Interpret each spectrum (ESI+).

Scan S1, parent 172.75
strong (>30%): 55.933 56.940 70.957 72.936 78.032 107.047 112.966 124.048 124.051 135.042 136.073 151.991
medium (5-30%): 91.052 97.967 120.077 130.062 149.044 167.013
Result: No confident formula. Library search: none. RT 686 s.

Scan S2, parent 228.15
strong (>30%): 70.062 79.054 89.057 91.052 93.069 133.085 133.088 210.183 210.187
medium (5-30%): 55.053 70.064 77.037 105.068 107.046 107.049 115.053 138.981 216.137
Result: By mass alone: 79.054 C6H7+. No confident formula. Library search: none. RT 686 s.

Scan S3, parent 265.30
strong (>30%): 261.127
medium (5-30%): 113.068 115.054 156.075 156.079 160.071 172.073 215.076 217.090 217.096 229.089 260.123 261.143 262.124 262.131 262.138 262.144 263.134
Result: No confident formula. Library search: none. RT 686 s.

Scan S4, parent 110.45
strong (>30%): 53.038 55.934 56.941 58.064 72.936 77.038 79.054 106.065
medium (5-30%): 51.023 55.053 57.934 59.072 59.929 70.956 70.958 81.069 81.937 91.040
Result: No confident formula. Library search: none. RT 687 s.

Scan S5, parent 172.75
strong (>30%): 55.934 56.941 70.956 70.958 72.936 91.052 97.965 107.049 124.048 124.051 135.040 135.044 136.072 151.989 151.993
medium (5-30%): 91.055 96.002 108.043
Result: No confident formula. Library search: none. RT 687 s.

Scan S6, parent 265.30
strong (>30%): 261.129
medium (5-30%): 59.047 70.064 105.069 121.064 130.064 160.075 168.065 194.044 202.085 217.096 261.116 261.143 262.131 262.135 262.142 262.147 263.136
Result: No confident formula. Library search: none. RT 687 s.

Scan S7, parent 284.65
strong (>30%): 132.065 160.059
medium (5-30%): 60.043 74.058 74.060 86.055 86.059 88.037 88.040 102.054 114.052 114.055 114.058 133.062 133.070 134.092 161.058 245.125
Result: By mass alone: 74.060 C3H8NO+. No confident formula. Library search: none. RT 687 s.

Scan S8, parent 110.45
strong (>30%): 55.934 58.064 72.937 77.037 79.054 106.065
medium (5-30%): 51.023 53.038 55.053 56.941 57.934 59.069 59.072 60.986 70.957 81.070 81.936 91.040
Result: No confident formula. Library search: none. RT 687 s.

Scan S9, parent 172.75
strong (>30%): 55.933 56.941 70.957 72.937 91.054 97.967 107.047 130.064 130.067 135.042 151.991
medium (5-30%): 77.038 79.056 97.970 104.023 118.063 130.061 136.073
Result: No confident formula. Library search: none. RT 687 s.

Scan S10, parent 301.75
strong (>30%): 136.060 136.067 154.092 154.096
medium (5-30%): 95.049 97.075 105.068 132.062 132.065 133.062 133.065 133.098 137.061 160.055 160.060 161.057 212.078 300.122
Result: No confident formula. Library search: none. RT 688 s.

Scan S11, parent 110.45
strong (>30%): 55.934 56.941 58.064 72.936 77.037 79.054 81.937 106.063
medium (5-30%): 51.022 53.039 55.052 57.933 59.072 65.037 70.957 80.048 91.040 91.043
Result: No confident formula. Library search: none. RT 688 s.

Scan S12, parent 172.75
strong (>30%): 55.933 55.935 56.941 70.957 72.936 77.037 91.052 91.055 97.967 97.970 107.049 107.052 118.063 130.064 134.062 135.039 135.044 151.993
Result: No confident formula. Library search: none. RT 688 s.

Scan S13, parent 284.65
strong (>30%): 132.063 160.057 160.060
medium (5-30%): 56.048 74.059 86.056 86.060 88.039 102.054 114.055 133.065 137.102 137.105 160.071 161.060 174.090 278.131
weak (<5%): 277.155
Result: No confident formula. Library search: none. RT 688 s.

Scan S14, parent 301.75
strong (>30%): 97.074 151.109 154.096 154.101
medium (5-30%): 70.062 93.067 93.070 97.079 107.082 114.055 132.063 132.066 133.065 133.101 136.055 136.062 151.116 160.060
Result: By mass alone: 93.070 C7H9+. No confident formula. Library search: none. RT 688 s.

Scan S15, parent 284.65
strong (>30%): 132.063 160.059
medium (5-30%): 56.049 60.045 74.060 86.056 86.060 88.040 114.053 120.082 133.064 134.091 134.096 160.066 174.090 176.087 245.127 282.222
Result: By mass alone: 74.060 C3H8NO+, 56.049 C3H6N+. No confident formula. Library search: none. RT 689 s.

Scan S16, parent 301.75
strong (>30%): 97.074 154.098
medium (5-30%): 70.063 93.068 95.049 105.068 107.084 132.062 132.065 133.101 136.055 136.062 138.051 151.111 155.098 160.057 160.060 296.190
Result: No confident formula. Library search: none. RT 689 s.

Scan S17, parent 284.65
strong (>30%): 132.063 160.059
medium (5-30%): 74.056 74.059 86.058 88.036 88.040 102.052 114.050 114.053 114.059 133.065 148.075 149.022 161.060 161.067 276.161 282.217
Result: No confident formula. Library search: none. RT 690 s.

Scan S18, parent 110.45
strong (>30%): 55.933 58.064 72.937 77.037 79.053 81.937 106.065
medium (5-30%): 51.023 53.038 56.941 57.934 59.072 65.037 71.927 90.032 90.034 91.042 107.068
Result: No confident formula. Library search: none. RT 690 s.

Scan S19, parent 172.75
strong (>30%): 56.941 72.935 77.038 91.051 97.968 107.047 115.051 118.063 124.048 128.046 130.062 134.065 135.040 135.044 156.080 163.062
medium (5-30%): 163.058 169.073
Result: No confident formula. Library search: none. RT 690 s.

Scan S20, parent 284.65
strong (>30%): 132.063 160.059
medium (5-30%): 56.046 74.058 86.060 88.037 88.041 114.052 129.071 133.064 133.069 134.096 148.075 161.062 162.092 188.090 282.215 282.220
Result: No confident formula. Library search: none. RT 690 s.

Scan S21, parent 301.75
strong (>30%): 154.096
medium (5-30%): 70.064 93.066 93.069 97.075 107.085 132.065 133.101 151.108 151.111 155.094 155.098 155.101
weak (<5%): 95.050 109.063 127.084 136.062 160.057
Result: No confident formula. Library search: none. RT 690 s.

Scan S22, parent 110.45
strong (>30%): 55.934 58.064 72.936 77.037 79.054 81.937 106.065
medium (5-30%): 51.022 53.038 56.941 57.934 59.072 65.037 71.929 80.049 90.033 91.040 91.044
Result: No confident formula. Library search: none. RT 691 s.

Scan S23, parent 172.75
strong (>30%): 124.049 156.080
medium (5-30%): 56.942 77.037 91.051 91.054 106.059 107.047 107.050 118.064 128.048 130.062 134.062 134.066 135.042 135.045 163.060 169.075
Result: No confident formula. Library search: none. RT 691 s.

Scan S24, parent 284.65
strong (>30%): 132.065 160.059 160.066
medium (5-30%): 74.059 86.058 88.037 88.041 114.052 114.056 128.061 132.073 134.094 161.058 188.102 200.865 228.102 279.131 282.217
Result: No confident formula. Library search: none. RT 691 s.

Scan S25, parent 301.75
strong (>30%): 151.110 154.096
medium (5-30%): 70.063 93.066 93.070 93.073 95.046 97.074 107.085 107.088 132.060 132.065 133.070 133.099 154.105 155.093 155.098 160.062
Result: By mass alone: 93.070 C7H9+. No confident formula. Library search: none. RT 691 s.

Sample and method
Source given for the study: Water
This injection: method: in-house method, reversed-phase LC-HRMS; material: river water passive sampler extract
